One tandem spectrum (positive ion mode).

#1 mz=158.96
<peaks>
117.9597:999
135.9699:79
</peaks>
Reads as inorganic or metal-containing ion. This scan alone may not settle the call. (p = 0.78). Eluted at 589 s.

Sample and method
The study covers: Homo sapiens, Felis catus
Mass spectrometer: qExactive
Preparation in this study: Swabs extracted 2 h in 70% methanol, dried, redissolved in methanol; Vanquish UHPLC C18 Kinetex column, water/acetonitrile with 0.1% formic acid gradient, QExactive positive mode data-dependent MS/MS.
Study design: Swab samples from skin, mouth, stool, fermented foods and household surfaces were collected from people who ferment foods at home, to study the chemical ecology of home food fermentation. Samples were analysed by untargeted LC-MS/MS within 48 hours of collection.
Extract: 70% methanol swab extract
Method: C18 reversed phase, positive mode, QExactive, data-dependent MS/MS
Dataset: Fermentation Festival Samples GNPS
